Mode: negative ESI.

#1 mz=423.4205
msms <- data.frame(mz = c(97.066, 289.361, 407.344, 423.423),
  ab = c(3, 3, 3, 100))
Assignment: Ion formula probably C28H55O2-. RT = 17.1 min Collision energy 30.

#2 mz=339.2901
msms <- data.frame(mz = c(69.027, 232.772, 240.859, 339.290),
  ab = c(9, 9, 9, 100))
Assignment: Ion formula probably C21H39O3-. The spectrum may be mixed. RT = 17.1 min Collision energy 30.

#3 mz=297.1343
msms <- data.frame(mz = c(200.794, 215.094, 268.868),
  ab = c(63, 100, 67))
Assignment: The ion is C15H21O6-. A better scan would help confirm this. The spectrum may be mixed. RT = 17.1 min Collision energy 30.

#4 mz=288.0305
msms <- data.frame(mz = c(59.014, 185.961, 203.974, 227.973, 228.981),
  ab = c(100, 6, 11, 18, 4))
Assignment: Tentative formulas, best first: C11H12Cl2N3O2- 0.25. The spectrum may be mixed. RT = 17.1 min Collision energy 30.

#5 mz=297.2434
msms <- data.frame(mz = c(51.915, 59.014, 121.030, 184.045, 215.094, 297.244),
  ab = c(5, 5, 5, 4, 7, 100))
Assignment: Ion formula probably C18H33O3-. RT = 17.1 min Collision energy 30.

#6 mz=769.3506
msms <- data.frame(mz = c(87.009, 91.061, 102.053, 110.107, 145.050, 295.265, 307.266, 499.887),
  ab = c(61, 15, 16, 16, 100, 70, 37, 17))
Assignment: No annotation. RT = 17.1 min Collision energy 30.

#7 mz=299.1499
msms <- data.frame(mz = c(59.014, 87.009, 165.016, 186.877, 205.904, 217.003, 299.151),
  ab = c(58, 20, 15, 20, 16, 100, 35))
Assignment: Ion formula probably C15H23O6-. A better scan would help confirm this. The spectrum may be mixed. RT = 17.1 min Collision energy 30.

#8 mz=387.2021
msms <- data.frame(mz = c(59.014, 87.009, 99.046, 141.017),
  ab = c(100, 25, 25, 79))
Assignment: Ion formula probably C19H31O8-. (p = 0.57) The spectrum may be mixed. RT = 17.1 min Collision energy 30.
Peak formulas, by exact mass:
- 59.014 = C2H3O2-
- 87.009 = C3H3O3-
- 99.046 = C5H7O2-

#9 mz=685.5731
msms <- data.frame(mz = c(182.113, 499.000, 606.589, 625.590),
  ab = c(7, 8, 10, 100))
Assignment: Reads as inorganic or metal-containing ion. (p = 0.65). RT = 17.1 min Collision energy 30.

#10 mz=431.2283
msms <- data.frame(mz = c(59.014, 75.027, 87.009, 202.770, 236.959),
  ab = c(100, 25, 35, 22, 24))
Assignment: The ion is C21H35O9-. A better scan would help confirm this. (p = 0.98). RT = 17.1 min Collision energy 30.
Peak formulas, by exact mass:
- 59.014 = C2H3O2-
- 87.009 = C3H3O3-

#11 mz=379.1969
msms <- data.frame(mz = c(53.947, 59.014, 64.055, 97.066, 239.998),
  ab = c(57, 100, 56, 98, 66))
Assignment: Ion formula probably C17H31O9-. (p = 0.79). RT = 17.2 min Collision energy 30.
Peak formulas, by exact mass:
- 59.014 = C2H3O2-
- 97.066 = C6H9O-

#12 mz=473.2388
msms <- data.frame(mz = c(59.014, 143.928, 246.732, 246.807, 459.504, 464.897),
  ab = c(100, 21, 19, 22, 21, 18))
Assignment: Ion formula probably C23H37O10-. A better scan would help confirm this. The spectrum may be mixed. RT = 17.2 min Collision energy 30.

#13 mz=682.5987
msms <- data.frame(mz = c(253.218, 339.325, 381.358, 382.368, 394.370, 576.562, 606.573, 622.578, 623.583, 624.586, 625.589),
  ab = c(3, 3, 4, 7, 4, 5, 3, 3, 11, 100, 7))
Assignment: Ion formula probably C41H80NO6-. This ion alone may not settle the call. Much of the strong signal is not assigned to this ion. RT = 17.2 min Collision energy 30.

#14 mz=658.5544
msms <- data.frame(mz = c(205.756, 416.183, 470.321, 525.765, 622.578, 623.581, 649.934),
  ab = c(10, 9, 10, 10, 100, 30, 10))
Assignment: Reads as inorganic or metal-containing ion. (p = 0.65). RT = 17.2 min Collision energy 30.

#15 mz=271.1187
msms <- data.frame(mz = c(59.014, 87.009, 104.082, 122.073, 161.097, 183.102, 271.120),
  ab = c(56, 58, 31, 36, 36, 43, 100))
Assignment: Ion formula probably C13H19O6-. A better scan would help confirm this. (p = 0.85). RT = 17.2 min Collision energy 30.
Peak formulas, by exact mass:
- 59.014 = C2H3O2-
- 87.009 = C3H3O3-
- 122.073 = C8H10O-•
- 161.097 = C11H13O-
- 271.120 = precursor

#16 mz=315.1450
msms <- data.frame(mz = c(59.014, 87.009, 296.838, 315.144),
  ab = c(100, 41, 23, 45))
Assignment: Ion formula probably C15H23O7-. A better scan would help confirm this. (p = 0.82) The spectrum may be mixed. RT = 17.2 min Collision energy 30.
Peak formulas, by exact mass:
- 59.014 = C2H3O2-
- 87.009 = C3H3O3-
- 315.144 = precursor

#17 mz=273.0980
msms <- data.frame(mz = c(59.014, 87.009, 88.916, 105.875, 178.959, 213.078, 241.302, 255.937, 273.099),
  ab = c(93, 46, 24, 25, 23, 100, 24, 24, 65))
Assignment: The ion is C12H17O7-. The spectrum may be mixed. RT = 17.2 min Collision energy 30.

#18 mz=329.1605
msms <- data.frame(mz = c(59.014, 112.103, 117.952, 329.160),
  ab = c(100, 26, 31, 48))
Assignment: Ion formula probably C16H25O7-. A better scan would help confirm this. (p = 0.83) The spectrum may be mixed. RT = 17.2 min Collision energy 30.
Peak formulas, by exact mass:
- 59.014 = C2H3O2-
- 329.160 = precursor

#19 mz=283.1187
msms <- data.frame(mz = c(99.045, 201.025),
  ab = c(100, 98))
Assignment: Ion formula probably C14H19O6-. A better scan would help confirm this. (p = 0.71) The spectrum may be mixed. RT = 17.2 min Collision energy 30.
Peak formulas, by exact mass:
- 99.045 = C5H7O2-

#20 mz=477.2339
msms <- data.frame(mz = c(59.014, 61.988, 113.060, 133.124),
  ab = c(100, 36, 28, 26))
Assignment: Ion formula probably C22H37O11-. (p = 0.54). RT = 17.2 min Collision energy 30.
Peak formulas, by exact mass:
- 59.014 = C2H3O2-
- 113.060 = C6H9O2-
- 133.124 = C7H17O2-

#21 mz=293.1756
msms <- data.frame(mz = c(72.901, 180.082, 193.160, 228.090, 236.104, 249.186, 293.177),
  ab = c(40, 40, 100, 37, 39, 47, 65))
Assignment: The ion is C17H25O4-. RT = 17.2 min Collision energy 30.

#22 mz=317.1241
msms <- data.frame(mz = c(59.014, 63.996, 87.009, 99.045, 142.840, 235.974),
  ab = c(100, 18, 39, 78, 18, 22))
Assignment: The ion is C14H21O8-. A better scan would help confirm this. (p = 0.93) The spectrum may be mixed. RT = 17.2 min Collision energy 30.
Peak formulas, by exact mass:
- 59.014 = C2H3O2-
- 63.996 = C4O-•
- 87.009 = C3H3O3-
- 99.045 = C5H7O2-

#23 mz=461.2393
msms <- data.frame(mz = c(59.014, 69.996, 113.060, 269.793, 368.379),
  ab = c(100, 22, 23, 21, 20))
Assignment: The ion is C22H37O10-. A better scan would help confirm this. (p = 0.94) The spectrum may be mixed. RT = 17.2 min Collision energy 30.
Peak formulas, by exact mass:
- 59.014 = C2H3O2-
- 113.060 = C6H9O2-

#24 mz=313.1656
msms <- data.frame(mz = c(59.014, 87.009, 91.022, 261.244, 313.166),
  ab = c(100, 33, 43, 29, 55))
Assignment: Ion formula probably C16H25O6-. A better scan would help confirm this. (p = 0.83) The spectrum may be mixed. RT = 17.2 min Collision energy 30.
Peak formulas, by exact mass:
- 59.014 = C2H3O2-
- 87.009 = C3H3O3-
- 313.166 = precursor

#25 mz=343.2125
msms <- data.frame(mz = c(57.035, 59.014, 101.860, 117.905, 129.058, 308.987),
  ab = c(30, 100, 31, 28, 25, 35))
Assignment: Ion formula probably C18H31O6-. (p = 0.65) The spectrum may be mixed. RT = 17.2 min Collision energy 30.
Peak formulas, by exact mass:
- 57.035 = C3H5O-
- 59.014 = C2H3O2-

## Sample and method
Organism: Caenorhabditis elegans
Instrument: Thermo Orbitrap ID-X Tribrid
Sample: material: whole worms (day 1 adults); method: negative mode lipidomics, C18; medium: NGM plates with OP50, 51 mM NaCl; genotype: osm-8(dr170) mutant; time: day 1 adult; sample source: C.Elegans tissue
Project: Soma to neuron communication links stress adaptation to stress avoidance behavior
